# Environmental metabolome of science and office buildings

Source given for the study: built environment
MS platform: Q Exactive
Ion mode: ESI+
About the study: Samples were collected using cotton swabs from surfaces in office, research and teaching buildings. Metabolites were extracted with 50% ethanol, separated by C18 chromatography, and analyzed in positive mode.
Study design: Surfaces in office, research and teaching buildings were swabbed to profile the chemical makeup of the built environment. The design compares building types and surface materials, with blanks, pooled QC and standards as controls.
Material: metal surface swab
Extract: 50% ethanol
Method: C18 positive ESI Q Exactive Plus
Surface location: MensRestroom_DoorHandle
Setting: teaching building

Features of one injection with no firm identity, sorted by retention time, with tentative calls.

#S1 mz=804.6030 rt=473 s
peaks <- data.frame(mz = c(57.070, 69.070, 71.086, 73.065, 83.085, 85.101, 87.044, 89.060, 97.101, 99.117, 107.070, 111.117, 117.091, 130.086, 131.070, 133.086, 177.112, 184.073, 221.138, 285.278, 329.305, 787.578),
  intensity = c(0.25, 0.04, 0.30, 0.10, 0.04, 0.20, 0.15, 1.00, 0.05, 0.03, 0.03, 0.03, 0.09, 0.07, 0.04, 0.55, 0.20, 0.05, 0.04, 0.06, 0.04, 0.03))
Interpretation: [M+NH4]+ of C40H82O14; a weak lead is CCCCCCCCCCCCCCOCCOCCOCCOCCOCCOCCOCCOCCOCCOCCOCCOCCOCCO or something close to it.
Peak formulas, by exact mass: 57.070: C4H9+; 71.086: C5H11+; 73.065: C4H9O+; 83.085: C6H11+; 85.101: C6H13+; 87.044: C4H7O2+; 89.060: C4H9O2+; 97.101: C7H13+; 117.091: C6H13O2+; 131.070: C6H11O3+; 133.086: C6H13O3+; 177.112: C8H17O4+; 285.278: C18H37O2+
Ranked candidates for C40H82O14 [M+NH4]+: CCCCCCCCCCCCCCOCCOCCOCCOCCOCCOCCOCCOCCOCCOCCOCCOCCOCCO (51%); none of these (49%)

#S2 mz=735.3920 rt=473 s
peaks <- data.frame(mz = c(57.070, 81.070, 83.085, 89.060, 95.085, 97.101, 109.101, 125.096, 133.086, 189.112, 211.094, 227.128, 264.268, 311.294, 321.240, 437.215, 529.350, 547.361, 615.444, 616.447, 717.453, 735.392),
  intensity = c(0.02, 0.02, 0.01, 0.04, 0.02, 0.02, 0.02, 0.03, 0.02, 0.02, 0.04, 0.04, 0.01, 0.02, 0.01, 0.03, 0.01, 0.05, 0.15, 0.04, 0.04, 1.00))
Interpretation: Low-mass fragments fit 133.086 C6H13O3+, 125.096 C8H13O+, 109.101 C8H13+, 97.101 C7H13+, 95.085 C7H11+, 89.060 C4H9O2+, 83.085 C6H11+, 81.070 C6H9+, 57.070 C4H9+. Possible markers: 133.086 (polyethylene glycol unit), 89.060 (polyethylene glycol unit). Formula: undetermined. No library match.

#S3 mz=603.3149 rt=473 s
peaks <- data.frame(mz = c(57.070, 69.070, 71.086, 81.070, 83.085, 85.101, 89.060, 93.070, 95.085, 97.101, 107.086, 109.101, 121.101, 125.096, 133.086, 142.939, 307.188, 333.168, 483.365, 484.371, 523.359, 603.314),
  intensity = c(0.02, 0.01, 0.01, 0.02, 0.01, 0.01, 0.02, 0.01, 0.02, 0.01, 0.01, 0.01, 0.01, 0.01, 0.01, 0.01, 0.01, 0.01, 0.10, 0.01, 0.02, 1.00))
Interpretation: Precursor loses SO3 to 523.359. Low-mass fragments fit 133.086 C6H13O3+, 125.096 C8H13O+, 121.101 C9H13+, 109.101 C8H13+, 107.086 C8H11+, 97.101 C7H13+, 95.085 C7H11+, 93.070 C7H9+, 89.060 C4H9O2+, 85.101 C6H13+, 83.085 C6H11+, 81.070 C6H9+, 71.086 C5H11+, 69.070 C5H9+, 57.070 C4H9+. Possible markers: 89.060 (polyethylene glycol unit). Formula: undetermined. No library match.

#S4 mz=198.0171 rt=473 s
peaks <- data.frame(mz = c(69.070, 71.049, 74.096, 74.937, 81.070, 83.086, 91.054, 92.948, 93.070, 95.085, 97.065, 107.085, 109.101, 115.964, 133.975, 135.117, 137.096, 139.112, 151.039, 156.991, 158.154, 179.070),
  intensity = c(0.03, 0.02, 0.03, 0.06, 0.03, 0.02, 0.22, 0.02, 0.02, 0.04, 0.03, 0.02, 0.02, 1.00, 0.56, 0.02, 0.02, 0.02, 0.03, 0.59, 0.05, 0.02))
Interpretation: Formula: undetermined. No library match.

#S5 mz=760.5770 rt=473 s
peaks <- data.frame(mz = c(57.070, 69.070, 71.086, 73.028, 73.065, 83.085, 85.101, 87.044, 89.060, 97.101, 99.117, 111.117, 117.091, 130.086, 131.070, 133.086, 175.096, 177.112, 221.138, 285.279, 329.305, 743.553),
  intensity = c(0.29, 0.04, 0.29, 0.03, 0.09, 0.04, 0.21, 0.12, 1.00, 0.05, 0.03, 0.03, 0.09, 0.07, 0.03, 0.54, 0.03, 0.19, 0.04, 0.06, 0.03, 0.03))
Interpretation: [M+NH4]+ of C38H78O13; a weak lead is CCCCCCCCCCCCCCOCCOCCOCCOCCOCCOCCOCCOCCOCCOCCOCCOCCO or something close to it.
Peak formulas, by exact mass: 57.070: C4H9+; 69.070: C5H9+; 71.086: C5H11+; 73.065: C4H9O+; 83.085: C6H11+; 85.101: C6H13+; 87.044: C4H7O2+; 89.060: C4H9O2+; 97.101: C7H13+; 117.091: C6H13O2+; 133.086: C6H13O3+; 177.112: C8H17O4+; 285.279: C18H37O2+
Ranked candidates for C38H78O13 [M+NH4]+: CCCCCCCCCCCCCCOCCOCCOCCOCCOCCOCCOCCOCCOCCOCCOCCOCCO (53%); none of these (47%)

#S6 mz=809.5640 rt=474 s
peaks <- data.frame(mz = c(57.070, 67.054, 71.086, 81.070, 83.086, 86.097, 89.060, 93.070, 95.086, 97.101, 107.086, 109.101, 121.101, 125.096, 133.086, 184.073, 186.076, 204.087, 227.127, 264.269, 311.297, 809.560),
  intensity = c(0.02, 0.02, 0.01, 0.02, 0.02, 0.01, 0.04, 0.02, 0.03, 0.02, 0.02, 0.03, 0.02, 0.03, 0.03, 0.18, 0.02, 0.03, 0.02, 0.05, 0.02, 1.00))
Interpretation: Best ion formula, uncertain: C41H82N2O11P+. This spectrum alone may not be enough to confirm it.
Peak formulas, by exact mass: 57.070: C4H9+; 67.054: C5H7+; 71.086: C5H11+; 81.070: C6H9+; 83.086: C6H11+; 86.097: C5H12N+; 93.070: C7H9+; 95.086: C7H11+; 97.101: C7H13+; 107.086: C8H11+; 109.101: C8H13+; 121.101: C9H13+; 125.096: C8H13O+; 184.073: C5H15NO4P+; 204.087: C8H14NO5+; 227.127: C12H19O4+; 264.269: C18H34N+; 809.560: C41H82N2O11P+ (precursor)
Ranked candidates for C41H81N2O11P [M+H]+: CCCCCCCCCCCCCCC(=O)OCC(COP(=O)(O)OCC(O)COC(=O)C(N)CCCCN)OC(=O)CCCCCCCCCCCCC (13%); CCCCCCCCCCCCCCC(=O)OC(COC(=O)CCCCCCCCCCCCC)COP(=O)(O)OCC(O)COC(=O)C(N)CCCCN (in silico) (6%); none of these (81%)

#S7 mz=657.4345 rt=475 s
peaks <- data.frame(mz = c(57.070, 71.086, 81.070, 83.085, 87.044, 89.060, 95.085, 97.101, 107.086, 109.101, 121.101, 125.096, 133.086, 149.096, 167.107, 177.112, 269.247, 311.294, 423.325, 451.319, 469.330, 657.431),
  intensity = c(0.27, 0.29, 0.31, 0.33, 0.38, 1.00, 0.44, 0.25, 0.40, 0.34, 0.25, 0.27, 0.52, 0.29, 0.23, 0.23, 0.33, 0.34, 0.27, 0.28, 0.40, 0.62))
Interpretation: Low-mass fragments fit 149.096 C10H13O+, 133.086 C6H13O3+, 125.096 C8H13O+, 121.101 C9H13+, 109.101 C8H13+, 107.086 C8H11+, 97.101 C7H13+, 95.085 C7H11+, 89.060 C4H9O2+, 87.044 C4H7O2+, 83.085 C6H11+, 81.070 C6H9+, 71.086 C5H11+, 57.070 C4H9+. Possible markers: 133.086 (polyethylene glycol unit), 89.060 (polyethylene glycol unit). Formula candidates: C39H61O8+ (100% of fragment height). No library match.

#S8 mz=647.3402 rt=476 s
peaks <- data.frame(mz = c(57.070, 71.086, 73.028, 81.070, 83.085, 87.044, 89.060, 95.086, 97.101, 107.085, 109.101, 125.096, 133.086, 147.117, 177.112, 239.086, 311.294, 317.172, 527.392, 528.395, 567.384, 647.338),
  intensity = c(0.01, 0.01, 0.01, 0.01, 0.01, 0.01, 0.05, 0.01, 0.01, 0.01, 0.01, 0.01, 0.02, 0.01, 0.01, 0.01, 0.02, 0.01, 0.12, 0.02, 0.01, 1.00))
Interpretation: Low-mass fragments fit 147.117 C11H15+, 133.086 C6H13O3+, 125.096 C8H13O+, 109.101 C8H13+, 107.085 C8H11+, 97.101 C7H13+, 95.086 C7H11+, 89.060 C4H9O2+, 87.044 C4H7O2+, 83.085 C6H11+, 81.070 C6H9+, 73.028 C3H5O2+, 71.086 C5H11+, 57.070 C4H9+. Possible markers: 133.086 (polyethylene glycol unit), 89.060 (polyethylene glycol unit). Formula: undetermined. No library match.

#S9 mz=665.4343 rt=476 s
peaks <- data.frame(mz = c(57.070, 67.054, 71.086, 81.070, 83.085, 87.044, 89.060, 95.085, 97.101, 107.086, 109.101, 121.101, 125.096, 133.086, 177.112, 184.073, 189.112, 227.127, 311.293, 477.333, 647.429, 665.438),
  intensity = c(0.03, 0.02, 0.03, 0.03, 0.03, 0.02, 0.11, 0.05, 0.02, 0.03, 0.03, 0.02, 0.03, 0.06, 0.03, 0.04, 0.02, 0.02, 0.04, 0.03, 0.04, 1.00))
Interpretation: Low-mass fragments fit 133.086 C6H13O3+, 125.096 C8H13O+, 121.101 C9H13+, 109.101 C8H13+, 107.086 C8H11+, 97.101 C7H13+, 95.085 C7H11+, 89.060 C4H9O2+, 87.044 C4H7O2+, 83.085 C6H11+, 81.070 C6H9+, 71.086 C5H11+, 67.054 C5H7+, 57.070 C4H9+. Possible markers: 133.086 (polyethylene glycol unit), 89.060 (polyethylene glycol unit). Formula: undetermined. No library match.

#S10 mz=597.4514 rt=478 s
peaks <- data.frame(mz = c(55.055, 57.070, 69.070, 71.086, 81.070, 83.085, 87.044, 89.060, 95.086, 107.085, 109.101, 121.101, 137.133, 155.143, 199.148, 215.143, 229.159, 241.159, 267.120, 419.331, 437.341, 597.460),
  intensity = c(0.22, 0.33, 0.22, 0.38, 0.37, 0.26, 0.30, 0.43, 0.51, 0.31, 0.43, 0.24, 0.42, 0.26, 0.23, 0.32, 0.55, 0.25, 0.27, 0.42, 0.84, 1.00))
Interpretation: Low-mass fragments fit 155.143 C10H19O+, 137.133 C10H17+, 121.101 C9H13+, 109.101 C8H13+, 107.085 C8H11+, 95.086 C7H11+, 89.060 C4H9O2+, 87.044 C4H7O2+, 83.085 C6H11+, 81.070 C6H9+, 71.086 C5H11+, 69.070 C5H9+, 57.070 C4H9+, 55.055 C4H7+. Possible markers: 89.060 (polyethylene glycol unit). Formula: undetermined. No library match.

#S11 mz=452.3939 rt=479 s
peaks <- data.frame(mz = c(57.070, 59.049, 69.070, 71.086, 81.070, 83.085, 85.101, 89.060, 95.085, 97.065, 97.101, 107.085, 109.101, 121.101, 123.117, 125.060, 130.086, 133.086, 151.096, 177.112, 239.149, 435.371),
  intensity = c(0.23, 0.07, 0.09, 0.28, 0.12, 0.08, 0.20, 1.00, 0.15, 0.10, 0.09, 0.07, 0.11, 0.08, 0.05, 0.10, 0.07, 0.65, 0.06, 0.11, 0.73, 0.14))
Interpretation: [M+NH4]+ of C24H50O6; a weak lead is CCCCCCCCCCCCCCOCCOCCOCCOCCOCCO or something close to it.
Peak formulas, by exact mass: 57.070: C4H9+; 59.049: C3H7O+; 69.070: C5H9+; 71.086: C5H11+; 81.070: C6H9+; 83.085: C6H11+; 85.101: C6H13+; 95.085: C7H11+; 97.065: C6H9O+; 97.101: C7H13+; 107.085: C8H11+; 109.101: C8H13+; 121.101: C9H13+; 123.117: C9H15+; 125.060: C7H9O2+; 151.096: C6H15O4+; 239.149: C10H23O6+
Ranked candidates for C24H50O6 [M+NH4]+: CCCCCCCCCCCCCCOCCOCCOCCOCCOCCO (52%); none of these (48%)

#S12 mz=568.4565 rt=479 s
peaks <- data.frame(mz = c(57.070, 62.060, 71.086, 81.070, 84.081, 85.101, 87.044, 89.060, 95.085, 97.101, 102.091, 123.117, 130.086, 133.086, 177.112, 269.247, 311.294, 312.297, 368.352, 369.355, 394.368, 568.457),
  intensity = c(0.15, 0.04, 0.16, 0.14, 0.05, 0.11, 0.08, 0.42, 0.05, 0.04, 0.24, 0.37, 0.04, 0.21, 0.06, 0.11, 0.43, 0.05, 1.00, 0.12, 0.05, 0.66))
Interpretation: Best ion formula, uncertain: C33H62NO6+.
Peak formulas, by exact mass: 57.070: C4H9+; 62.060: C2H8NO+; 71.086: C5H11+; 81.070: C6H9+; 84.081: C5H10N+; 85.101: C6H13+; 87.044: C4H7O2+; 95.085: C7H11+; 97.101: C7H13+; 102.091: C5H12NO+; 123.117: C9H15+; 269.247: C17H33O2+; 311.294: C20H39O2+; 368.352: C23H46NO2+; 394.368: C25H48NO2+; 568.457: C33H62NO6+ (precursor)

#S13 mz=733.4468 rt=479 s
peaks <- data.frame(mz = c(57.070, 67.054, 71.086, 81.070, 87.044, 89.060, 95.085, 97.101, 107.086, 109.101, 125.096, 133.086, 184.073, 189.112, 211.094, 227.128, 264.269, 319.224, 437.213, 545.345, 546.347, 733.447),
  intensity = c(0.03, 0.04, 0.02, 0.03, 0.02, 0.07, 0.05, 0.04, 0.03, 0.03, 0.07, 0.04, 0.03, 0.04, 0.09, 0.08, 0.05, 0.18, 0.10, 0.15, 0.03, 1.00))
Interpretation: Best ion formula, uncertain: C39H66NaO11+.
Peak formulas, by exact mass: 57.070: C4H9+; 67.054: C5H7+; 71.086: C5H11+; 81.070: C6H9+; 87.044: C4H7O2+; 95.085: C7H11+; 97.101: C7H13+; 107.086: C8H11+; 109.101: C8H13+; 125.096: C8H13O+; 184.073: C9H12O4+•; 189.112: C9H17O4+; 211.094: C9H16NaO4+; 227.128: C12H19O4+; 319.224: C18H32NaO3+; 437.213: C21H34NaO8+; 733.447: C39H66NaO11+ (precursor)

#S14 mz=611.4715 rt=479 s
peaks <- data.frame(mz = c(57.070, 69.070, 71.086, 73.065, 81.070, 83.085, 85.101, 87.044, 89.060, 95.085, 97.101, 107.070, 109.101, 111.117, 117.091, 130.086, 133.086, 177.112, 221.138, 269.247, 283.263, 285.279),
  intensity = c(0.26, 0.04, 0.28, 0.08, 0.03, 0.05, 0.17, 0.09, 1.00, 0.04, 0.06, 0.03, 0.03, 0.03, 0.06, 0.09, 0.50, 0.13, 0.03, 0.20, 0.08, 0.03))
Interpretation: [M+H]+ of C32H66O10; a weak lead is CCCCCCCCCCCCCCOCCOCCOCCOCCOCCOCCOCCOCCOCCO or something close to it. Likely class: Organooxygen compounds.
Peak formulas, by exact mass: 57.070: C4H9+; 69.070: C5H9+; 71.086: C5H11+; 73.065: C4H9O+; 83.085: C6H11+; 85.101: C6H13+; 87.044: C4H7O2+; 89.060: C4H9O2+; 97.101: C7H13+; 117.091: C6H13O2+; 133.086: C6H13O3+; 177.112: C8H17O4+; 269.247: C17H33O2+; 283.263: C18H35O2+
Ranked candidates for C32H66O10 [M+H]+: CCCCCCCCCCCCCCOCCOCCOCCOCCOCCOCCOCCOCCOCCO (54%); none of these (46%)

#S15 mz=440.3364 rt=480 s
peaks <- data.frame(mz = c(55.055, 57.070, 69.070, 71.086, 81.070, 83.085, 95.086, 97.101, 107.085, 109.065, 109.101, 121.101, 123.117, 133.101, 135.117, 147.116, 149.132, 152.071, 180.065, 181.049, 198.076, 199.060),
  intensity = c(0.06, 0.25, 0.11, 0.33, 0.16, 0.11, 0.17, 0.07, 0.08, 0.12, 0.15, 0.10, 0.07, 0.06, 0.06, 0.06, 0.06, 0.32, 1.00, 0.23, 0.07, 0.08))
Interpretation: Ion C25H46NO5+, likely [M+H]+ of C25H45NO5; structure open.
Peak formulas, by exact mass: 55.055: C4H7+; 57.070: C4H9+; 69.070: C5H9+; 71.086: C5H11+; 81.070: C6H9+; 83.085: C6H11+; 95.086: C7H11+; 97.101: C7H13+; 107.085: C8H11+; 109.065: C7H9O+; 109.101: C8H13+; 121.101: C9H13+; 123.117: C9H15+; 133.101: C10H13+; 135.117: C10H15+; 147.116: C11H15+; 149.132: C11H17+; 152.071: C8H10NO2+; 180.065: C9H10NO3+; 181.049: C9H9O4+; 198.076: C9H12NO4+; 199.060: C9H11O5+

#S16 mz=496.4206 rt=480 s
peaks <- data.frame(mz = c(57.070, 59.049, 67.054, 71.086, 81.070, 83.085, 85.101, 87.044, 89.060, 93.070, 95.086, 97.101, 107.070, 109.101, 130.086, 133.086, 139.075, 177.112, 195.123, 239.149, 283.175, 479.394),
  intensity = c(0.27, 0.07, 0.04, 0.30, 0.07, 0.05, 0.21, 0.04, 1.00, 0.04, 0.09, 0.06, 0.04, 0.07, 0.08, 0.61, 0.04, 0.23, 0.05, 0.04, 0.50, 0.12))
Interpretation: [M+NH4]+ of C26H54O7; a weak lead is 3,6,9,12,15,18-Hexaoxadotriacontan-1-ol, CCCCCCCCCCCCCCOCCOCCOCCOCCOCCOCCO or something close to it. Likely class: Organooxygen compounds.
Peak formulas, by exact mass: 57.070: C4H9+; 59.049: C3H7O+; 67.054: C5H7+; 71.086: C5H11+; 81.070: C6H9+; 83.085: C6H11+; 85.101: C6H13+; 93.070: C7H9+; 95.086: C7H11+; 97.101: C7H13+; 109.101: C8H13+; 139.075: C8H11O2+; 195.123: C8H19O5+; 283.175: C12H27O7+; 479.394: C26H55O7+ (loss of NH3)
Ranked candidates for C26H54O7 [M+NH4]+: 3,6,9,12,15,18-Hexaoxadotriacontan-1-ol, CCCCCCCCCCCCCCOCCOCCOCCOCCOCCOCCO (56%); none of these (44%)

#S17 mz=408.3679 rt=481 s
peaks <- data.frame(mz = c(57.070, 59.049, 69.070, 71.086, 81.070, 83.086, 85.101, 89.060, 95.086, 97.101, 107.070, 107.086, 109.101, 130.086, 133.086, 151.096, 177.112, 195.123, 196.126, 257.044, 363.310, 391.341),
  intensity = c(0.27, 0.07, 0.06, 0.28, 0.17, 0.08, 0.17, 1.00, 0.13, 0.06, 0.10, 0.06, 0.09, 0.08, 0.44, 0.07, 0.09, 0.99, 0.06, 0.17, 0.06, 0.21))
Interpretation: [M+NH4]+ of C22H46O5; a weak lead is 1-[2-[2-[2-(2-methoxyethoxy)ethoxy]ethoxy]ethoxy]tridecane, CCCCCCCCCCCCCOCCOCCOCCOCCOC or something close to it. A better scan would help confirm this.
Peak formulas, by exact mass: 57.070: C4H9+; 59.049: C3H7O+; 69.070: C5H9+; 71.086: C5H11+; 81.070: C6H9+; 83.086: C6H11+; 85.101: C6H13+; 95.086: C7H11+; 97.101: C7H13+; 107.070: C4H11O3+; 107.086: C8H11+; 109.101: C8H13+; 151.096: C6H15O4+; 195.123: C8H19O5+; 363.310: C20H43O5+ (loss of C2H7N); 391.341: C22H47O5+ (loss of NH3)
Ranked candidates for C22H46O5 [M+NH4]+: 1-[2-[2-[2-(2-methoxyethoxy)ethoxy]ethoxy]ethoxy]tridecane, CCCCCCCCCCCCCOCCOCCOCCOCCOC (62%); 2-[2-[2-(2-tetradecoxyethoxy)ethoxy]ethoxy]ethanol, CCCCCCCCCCCCCCOCCOCCOCCOCCO (4%); none of these (34%)

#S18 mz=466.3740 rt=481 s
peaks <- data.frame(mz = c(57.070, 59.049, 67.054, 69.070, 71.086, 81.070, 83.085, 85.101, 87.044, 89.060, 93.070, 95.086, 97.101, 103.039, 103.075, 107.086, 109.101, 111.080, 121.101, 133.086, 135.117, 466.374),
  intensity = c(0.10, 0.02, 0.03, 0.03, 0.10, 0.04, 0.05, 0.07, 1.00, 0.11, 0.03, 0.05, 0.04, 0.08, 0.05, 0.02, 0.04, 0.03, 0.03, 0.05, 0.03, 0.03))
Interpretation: Best ion formula, uncertain: C24H52NO7+.
Peak formulas, by exact mass: 57.070: C4H9+; 71.086: C5H11+; 83.085: C6H11+; 85.101: C6H13+; 87.044: C4H7O2+; 95.086: C7H11+; 103.039: C4H7O3+; 103.075: C5H11O2+; 466.374: C24H52NO7+ (precursor)
Ranked candidates for C24H48O7 [M+NH4]+: CCCCCCCCCCCCCCOCCOCCOCCOCCOCC(=O)O (26%); CCCCCCCCCCCCOCCOCCOCCOCCOCCOC(C)=O (5%); none of these (69%)

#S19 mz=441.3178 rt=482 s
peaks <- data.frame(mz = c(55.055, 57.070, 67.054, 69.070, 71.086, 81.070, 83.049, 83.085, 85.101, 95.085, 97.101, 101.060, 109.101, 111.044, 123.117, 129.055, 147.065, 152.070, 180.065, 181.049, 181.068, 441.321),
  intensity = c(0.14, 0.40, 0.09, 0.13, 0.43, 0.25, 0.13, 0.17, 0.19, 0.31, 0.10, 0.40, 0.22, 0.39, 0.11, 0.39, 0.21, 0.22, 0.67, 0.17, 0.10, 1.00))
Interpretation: Low-mass fragments fit 152.070 C8H10NO2+, 147.065 C6H11O4+, 129.055 C6H9O3+, 123.117 C9H15+, 111.044 C6H7O2+, 109.101 C8H13+, 101.060 C5H9O2+, 97.101 C7H13+, 95.085 C7H11+, 85.101 C6H13+, 83.085 C6H11+, 83.049 C5H7O+, 81.070 C6H9+, 71.086 C5H11+, 69.070 C5H9+, 67.054 C5H7+, 57.070 C4H9+, 55.055 C4H7+. Formula: undetermined. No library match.

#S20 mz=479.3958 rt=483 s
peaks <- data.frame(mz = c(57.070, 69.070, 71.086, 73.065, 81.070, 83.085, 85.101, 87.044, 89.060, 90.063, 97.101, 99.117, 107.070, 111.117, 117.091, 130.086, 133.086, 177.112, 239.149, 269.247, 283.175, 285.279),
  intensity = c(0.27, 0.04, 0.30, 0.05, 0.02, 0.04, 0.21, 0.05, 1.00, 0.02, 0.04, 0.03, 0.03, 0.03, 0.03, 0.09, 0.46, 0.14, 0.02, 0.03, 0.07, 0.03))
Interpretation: [M+H]+ of C26H54O7; a weak lead is 3,6,9,12,15,18-Hexaoxadotriacontan-1-ol, CCCCCCCCCCCCCCOCCOCCOCCOCCOCCOCCO or something close to it.
Peak formulas, by exact mass: 57.070: C4H9+; 71.086: C5H11+; 73.065: C4H9O+; 83.085: C6H11+; 85.101: C6H13+; 87.044: C4H7O2+; 97.101: C7H13+; 283.175: C12H27O7+
Ranked candidates for C26H54O7 [M+H]+: 3,6,9,12,15,18-Hexaoxadotriacontan-1-ol, CCCCCCCCCCCCCCOCCOCCOCCOCCOCCOCCO (66%); none of these (34%)

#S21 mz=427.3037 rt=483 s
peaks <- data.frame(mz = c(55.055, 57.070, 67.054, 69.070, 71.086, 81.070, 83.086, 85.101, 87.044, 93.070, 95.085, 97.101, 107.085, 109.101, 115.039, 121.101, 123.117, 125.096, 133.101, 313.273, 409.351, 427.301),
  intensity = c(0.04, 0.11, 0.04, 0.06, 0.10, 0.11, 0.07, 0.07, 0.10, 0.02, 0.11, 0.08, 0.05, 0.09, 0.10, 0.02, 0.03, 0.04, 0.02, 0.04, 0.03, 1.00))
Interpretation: Low-mass fragments fit 133.101 C10H13+, 125.096 C8H13O+, 123.117 C9H15+, 121.101 C9H13+, 115.039 C5H7O3+, 109.101 C8H13+, 107.085 C8H11+, 97.101 C7H13+, 95.085 C7H11+, 93.070 C7H9+, 87.044 C4H7O2+, 85.101 C6H13+, 83.086 C6H11+, 81.070 C6H9+, 71.086 C5H11+, 69.070 C5H9+, 67.054 C5H7+, 57.070 C4H9+, 55.055 C4H7+. Formula candidates: C24H43O6+ (96% of fragment height). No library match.

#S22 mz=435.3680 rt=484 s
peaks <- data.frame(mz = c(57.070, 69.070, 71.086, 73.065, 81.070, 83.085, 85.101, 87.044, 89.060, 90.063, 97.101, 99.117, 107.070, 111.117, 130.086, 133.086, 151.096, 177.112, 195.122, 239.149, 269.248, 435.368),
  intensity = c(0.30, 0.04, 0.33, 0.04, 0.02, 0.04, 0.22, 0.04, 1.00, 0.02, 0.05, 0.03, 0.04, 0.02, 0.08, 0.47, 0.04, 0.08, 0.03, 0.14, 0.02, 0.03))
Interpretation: [M+H]+ of C24H50O6; a weak lead is CCCCCCCCCCCCCCOCCOCCOCCOCCOCCO or something close to it. Likely class: Organooxygen compounds.
Peak formulas, by exact mass: 57.070: C4H9+; 71.086: C5H11+; 73.065: C4H9O+; 83.085: C6H11+; 85.101: C6H13+; 87.044: C4H7O2+; 97.101: C7H13+; 107.070: C4H11O3+; 151.096: C6H15O4+; 239.149: C10H23O6+; 435.368: C24H51O6+ (precursor)
Ranked candidates for C24H50O6 [M+H]+: CCCCCCCCCCCCCCOCCOCCOCCOCCOCCO (54%); none of these (46%)
